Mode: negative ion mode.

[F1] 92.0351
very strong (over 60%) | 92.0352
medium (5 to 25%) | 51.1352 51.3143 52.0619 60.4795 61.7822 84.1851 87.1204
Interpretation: Ion formula probably C2H6NO3-. A better scan would help confirm this. Retention time: 22.6 min. Collision energy 53.

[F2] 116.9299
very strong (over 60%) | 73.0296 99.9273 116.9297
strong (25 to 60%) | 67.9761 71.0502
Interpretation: Reads as inorganic or metal-containing ion. A better scan would help confirm this. The spectrum may be mixed. Retention time: 22.0 min. Collision energy 53.

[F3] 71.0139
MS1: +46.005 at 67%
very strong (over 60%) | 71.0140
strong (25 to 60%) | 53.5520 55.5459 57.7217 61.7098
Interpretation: Ion formula probably C3H3O2-. This ion alone may not settle the call. Some main peaks are unassigned, so the spectrum may be mixed. Retention time: 22.3 min. Collision energy 53.

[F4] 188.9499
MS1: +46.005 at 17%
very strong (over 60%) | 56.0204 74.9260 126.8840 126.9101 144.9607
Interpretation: Reads as inorganic or metal-containing ion. Retention time: 22.2 min. Collision energy 53.

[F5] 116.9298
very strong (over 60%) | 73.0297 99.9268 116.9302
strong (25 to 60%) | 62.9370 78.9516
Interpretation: Reads as inorganic or metal-containing ion. The spectrum may be mixed. Retention time: 21.7 min. Collision energy 53.

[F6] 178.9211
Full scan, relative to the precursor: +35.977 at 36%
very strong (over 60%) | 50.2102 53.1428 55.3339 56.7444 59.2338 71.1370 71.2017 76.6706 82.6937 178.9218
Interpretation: Reads as inorganic or metal-containing ion. A better scan would help confirm this. Retention time: 22.6 min. Collision energy 53.

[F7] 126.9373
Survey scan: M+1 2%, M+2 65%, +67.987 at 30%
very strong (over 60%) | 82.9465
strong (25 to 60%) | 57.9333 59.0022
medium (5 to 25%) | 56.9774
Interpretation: Reads as inorganic or metal-containing ion. Retention time: 22.4 min. Collision energy 53.

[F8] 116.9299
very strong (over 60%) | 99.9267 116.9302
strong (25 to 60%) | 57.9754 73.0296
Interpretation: Reads as inorganic or metal-containing ion. A better scan would help confirm this. The spectrum may be mixed. Retention time: 22.4 min. Collision energy 53.

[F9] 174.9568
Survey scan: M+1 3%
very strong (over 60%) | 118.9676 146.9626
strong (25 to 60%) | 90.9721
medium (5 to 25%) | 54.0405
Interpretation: Probably not a sample metabolite as such: calcium adduct ion, CaC3H3O6-. Retention time: 22.6 min. Collision energy 53.

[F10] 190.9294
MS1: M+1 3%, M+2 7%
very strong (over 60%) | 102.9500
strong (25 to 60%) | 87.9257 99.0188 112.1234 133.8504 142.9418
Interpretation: Reads as inorganic or metal-containing ion. Retention time: 21.9 min. Collision energy 53.

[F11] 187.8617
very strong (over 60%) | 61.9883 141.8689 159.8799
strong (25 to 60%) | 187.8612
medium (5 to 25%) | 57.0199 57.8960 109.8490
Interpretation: Reads as inorganic or metal-containing ion. A better scan would help confirm this. Retention time: 22.8 min. Collision energy 53.

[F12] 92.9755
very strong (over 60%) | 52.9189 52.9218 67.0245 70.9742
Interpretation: Reads as inorganic or metal-containing ion. Retention time: 22.1 min. Collision energy 53.

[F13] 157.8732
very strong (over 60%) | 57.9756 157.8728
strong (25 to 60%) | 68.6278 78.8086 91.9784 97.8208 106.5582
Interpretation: Reads as inorganic or metal-containing ion. A better scan would help confirm this. Retention time: 22.2 min. Collision energy 53.

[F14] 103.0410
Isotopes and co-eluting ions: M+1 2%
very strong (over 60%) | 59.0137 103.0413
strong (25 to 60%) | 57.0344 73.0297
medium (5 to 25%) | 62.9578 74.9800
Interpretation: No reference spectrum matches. No formula scored well. Mass differences fit CH2O to 73.0297. Retention time: 22.6 min. Collision energy 53.

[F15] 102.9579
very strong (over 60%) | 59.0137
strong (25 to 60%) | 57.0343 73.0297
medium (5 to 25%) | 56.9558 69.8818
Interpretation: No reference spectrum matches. No formula scored well. The spectrum may be mixed. Retention time: 22.5 min. Collision energy 53.

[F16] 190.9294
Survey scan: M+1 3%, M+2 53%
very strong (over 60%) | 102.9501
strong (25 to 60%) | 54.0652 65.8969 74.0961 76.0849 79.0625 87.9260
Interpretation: Reads as inorganic or metal-containing ion. A better scan would help confirm this. Retention time: 22.3 min. Collision energy 53.

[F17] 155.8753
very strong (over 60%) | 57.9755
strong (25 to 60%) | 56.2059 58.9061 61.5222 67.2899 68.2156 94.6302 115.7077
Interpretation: Reads as inorganic or metal-containing ion. Retention time: 22.3 min. Collision energy 53.

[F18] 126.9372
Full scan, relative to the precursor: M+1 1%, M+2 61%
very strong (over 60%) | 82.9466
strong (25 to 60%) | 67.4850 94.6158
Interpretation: Reads as inorganic or metal-containing ion. A better scan would help confirm this. Retention time: 22.0 min. Collision energy 53.

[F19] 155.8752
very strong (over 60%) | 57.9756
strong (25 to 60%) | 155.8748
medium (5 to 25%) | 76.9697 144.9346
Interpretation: Reads as inorganic or metal-containing ion. A better scan would help confirm this. Retention time: 22.7 min. Collision energy 53.

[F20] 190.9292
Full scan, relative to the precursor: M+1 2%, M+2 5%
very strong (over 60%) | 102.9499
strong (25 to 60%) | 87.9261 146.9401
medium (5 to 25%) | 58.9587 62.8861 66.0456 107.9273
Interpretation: Reads as inorganic or metal-containing ion. Retention time: 22.7 min. Collision energy 53.

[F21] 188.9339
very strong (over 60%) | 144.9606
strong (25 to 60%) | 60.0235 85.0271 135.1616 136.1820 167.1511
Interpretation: Reads as inorganic or metal-containing ion. A better scan would help confirm this. The spectrum may be mixed. Retention time: 22.7 min. Collision energy 53.

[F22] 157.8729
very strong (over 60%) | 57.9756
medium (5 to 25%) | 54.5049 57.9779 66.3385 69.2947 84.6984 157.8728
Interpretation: Reads as inorganic or metal-containing ion. A better scan would help confirm this. Retention time: 22.6 min. Collision energy 53.

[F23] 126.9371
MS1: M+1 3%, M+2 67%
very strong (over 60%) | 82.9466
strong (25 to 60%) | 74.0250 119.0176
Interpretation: Reads as inorganic or metal-containing ion. A better scan would help confirm this. Retention time: 22.8 min. Collision energy 53.

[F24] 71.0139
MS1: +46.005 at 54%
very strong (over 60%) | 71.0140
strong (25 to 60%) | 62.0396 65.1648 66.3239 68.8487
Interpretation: Ion formula probably C3H3O2-. This ion alone may not settle the call. Some main peaks are unassigned, so the spectrum may be mixed. Retention time: 22.7 min. Collision energy 53.

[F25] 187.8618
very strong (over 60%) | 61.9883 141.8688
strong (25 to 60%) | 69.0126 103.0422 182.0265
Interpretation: Reads as inorganic or metal-containing ion. A better scan would help confirm this. Retention time: 22.0 min. Collision energy 53.

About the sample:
Source: Rattus norvegicus
Instrument: Thermo Q Exactive Orbitrap
Study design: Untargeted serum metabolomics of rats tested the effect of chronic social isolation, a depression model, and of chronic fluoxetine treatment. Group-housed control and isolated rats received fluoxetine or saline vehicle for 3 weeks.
Treatment: vehicle (saline)
Health: control (group housed)
Time: 3 weeks treatment
Material: serum
Sample: group: Control
Dataset: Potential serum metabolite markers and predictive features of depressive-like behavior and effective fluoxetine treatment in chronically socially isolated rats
